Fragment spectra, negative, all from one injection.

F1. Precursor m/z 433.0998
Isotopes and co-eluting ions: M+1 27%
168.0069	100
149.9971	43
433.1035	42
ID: Ion formula probably C17H21O13-. Confidence 0.67. Observed at 1.4 min. CE 30.
Peak assignments: 168.0069: C7H4O5-•

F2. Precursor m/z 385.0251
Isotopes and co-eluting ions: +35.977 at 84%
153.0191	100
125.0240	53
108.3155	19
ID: Ion formula probably C15H13O10S-. This scan alone may not settle the call. Confidence 0.80. Observed at 0.9 min. CE 30.
Peak assignments: 125.0240: C6H5O3-; 153.0191: C7H5O4-

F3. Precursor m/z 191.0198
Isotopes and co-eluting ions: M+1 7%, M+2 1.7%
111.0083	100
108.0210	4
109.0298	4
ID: Likely Citric acid, O=C(O)CC(O)(CC(=O)O)C(=O)O or a close isomer (C6H8O7, [M-H]-). Likely class: Carboxylic acids and derivatives. Confidence 0.84. Observed at 0.8 min. CE 30.
Candidates for C6H8O7 [M-H]-, with the chance of each: Citric acid, O=C(O)CC(O)(CC(=O)O)C(=O)O, p=48%; Glucaro-1,4-lactone, O=C1OC(C(O)C(=O)O)C(O)C1O, p=6%; other, p=46%
Peak assignments: 111.0083: C5H3O3- (loss of CH4O4)

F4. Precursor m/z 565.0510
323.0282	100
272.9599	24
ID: C15H23N2O17P2-; most likely C15H24N2O17P2 as [M-H]-. No structure assigned. This scan alone may not settle the call. Confidence 0.79. Observed at 0.9 min. CE 30.
Candidates for C15H24N2O17P2 [M-H]-, with the chance of each: Uridine diphosphate glucose, O=c1nc(O)ccn1C1OC(COP(=O)(O)OP(=O)(O)OC2OC(CO)C(O)C(O)C2O)C(O)C1O, p=30%; O=c1ccn(C2OC(COP(=O)(O)OP(=O)(O)OC3OC(C(O)CO)C(O)C3O)C(O)C2O)c(=O)[nH]1, p=10%; O=c1ccn(C2OC(COP(=O)(O)OP(=O)(O)OCC3(O)OC(CO)C(O)C3O)C(O)C2O)c(=O)[nH]1, p=4%; O=c1ccn(C2OC(COP(=O)(O)OP(=O)(O)OC3C(O)C(O)C(O)C(O)C3O)C(O)C2O)c(=O)[nH]1, p=4%; O=c1ccn(C2OC(COP(=O)(O)OP(=O)(O)OCC3OC(O)C(O)C(O)C3O)C(O)C2O)c(=O)[nH]1, p=3%; other, p=49%
Peak assignments: 323.0282: C9H12N2O9P-

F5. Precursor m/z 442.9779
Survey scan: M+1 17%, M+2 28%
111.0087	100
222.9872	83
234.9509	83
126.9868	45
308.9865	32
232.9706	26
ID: Likely inorganic or metal-containing ion. Confidence 0.80. Observed at 0.8 min. CE 30.

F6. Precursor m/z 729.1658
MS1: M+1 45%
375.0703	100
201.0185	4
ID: The ion is C32H34NaO18-. This ion alone may not settle the call. Confidence 0.98. Observed at 1.5 min. CE 30.
Peak assignments: 375.0703: C16H16NaO9-

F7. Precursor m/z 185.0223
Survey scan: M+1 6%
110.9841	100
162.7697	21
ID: Ion formula probably C4H10O6P-. This scan alone may not settle the call. Observed at 0.6 min. CE 30.

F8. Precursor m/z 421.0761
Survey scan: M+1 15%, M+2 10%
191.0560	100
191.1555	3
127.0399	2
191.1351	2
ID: Ion formula probably C17H18NaO11-. This ion alone may not settle the call. Confidence 0.85. Observed at 0.6 min. CE 30.
Peak assignments: 191.0560: C7H11O6-

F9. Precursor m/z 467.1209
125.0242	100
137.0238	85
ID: The ion is C21H23O12-. Confidence 0.99. Observed at 1.4 min. CE 30.
Peak assignments: 125.0242: C6H5O3-; 137.0238: C7H5O3-

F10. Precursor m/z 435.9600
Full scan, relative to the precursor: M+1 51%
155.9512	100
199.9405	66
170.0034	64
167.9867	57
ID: Likely inorganic or metal-containing ion. Confidence 0.80. Observed at 0.9 min. CE 30.

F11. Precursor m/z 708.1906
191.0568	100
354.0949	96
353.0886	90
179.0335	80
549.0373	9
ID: Ion formula probably C32H35O18-. The selected precursor is its M+1 isotope peak. Confidence 0.86. Observed at 1.4 min. CE 30.

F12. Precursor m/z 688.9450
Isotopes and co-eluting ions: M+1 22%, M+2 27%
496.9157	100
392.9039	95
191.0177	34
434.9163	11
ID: Likely inorganic or metal-containing ion. Confidence 0.80. Observed at 0.7 min. CE 30.

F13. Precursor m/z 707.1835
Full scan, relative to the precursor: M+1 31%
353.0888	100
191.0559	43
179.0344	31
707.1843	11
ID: The ion is C32H35O18-. Observed at 1.4 min. CE 30.

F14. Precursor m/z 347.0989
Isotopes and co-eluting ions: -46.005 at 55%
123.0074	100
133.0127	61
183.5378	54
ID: The ion is C14H19O10-. This scan alone may not settle the call. Much of the strong signal is not assigned to this ion. Observed at 0.9 min. CE 30.

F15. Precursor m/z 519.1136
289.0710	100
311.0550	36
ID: Tentatively Catechin 7-O-glucopyranoside, OCC1OC(Oc2cc(O)c3c(c2)OC(c2ccc(O)c(O)c2)C(O)C3)C(O)C(O)C1O or a related isomer (C21H24O11, [M-H+HCOONa]-). This ion alone may not settle the call. Confidence 0.52. Observed at 1.3 min. CE 30.
Peak assignments: 289.0710: C15H13O6-; 311.0550: C17H11O6-

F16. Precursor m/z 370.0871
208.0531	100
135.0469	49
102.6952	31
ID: C16H17O10-; most likely C16H18O10 as [M-H]-. No structure assigned. The selected precursor is its M+1 isotope peak. Confidence 0.91. Observed at 1.2 min. CE 30.

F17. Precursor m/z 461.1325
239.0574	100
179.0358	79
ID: Ion formula probably C19H25O13-. This scan alone may not settle the call. Observed at 1.5 min. CE 30.

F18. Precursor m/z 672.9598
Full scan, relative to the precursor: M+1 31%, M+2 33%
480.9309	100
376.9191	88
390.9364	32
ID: Likely inorganic or metal-containing ion. Confidence 0.80. Observed at 0.7 min. CE 30.

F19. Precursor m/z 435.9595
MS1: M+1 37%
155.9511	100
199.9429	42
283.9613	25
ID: Likely inorganic or metal-containing ion. This scan alone may not settle the call. Confidence 0.78. Observed at 0.7 min. CE 30.

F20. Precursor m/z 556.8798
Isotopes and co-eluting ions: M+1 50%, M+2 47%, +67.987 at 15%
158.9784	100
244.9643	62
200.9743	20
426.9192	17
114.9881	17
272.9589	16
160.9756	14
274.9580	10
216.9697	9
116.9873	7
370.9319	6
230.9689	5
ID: Likely inorganic or metal-containing ion. Confidence 0.80. Observed at 0.5 min. CE 30.

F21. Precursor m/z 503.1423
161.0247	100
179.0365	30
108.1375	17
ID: C21H27O14-; most likely C21H28O14 as [M-H]-. No structure assigned. Confidence 0.79. Observed at 1.1 min. CE 30.
Candidates, with the chance of each: O=C(C=Cc1ccc(O)c(O)c1)OC1C(OC2(CO)OC(CO)C(O)C2O)OC(CO)C(O)C1O as [M-H]-, p=27%; CC(=O)OCC(COC(=O)C=Cc1ccc(O)c(O)c1)OC1OC(CO)C(O)C(O)C1O as [M+HCOO]-, p=12%; O=C(C=Cc1ccc(O)c(O)c1)OCC1OC(OC2C(O)OC(CO)C(O)C2O)C(O)C(O)C1O as [M-H]-, p=6%; other, p=55%
Peak assignments: 161.0247: C9H5O3-

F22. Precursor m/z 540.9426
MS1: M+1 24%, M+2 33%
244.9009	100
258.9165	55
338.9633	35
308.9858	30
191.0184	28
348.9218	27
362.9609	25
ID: Likely inorganic or metal-containing ion. Confidence 0.80. Observed at 0.7 min. CE 30.

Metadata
Organism or sample type: Ipomoea batatas
Acquired on: Shimadzu LCMS-9030
Strain: Bellevue
Method: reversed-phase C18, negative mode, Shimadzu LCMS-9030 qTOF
Material: leaves
Extract: 80% methanol
Run details: sample source: leaves Biological Replication
Dataset: Metabolomic profiles of sweet potato (Ipomoea batatas) cultivars: Insights into biochemical differences
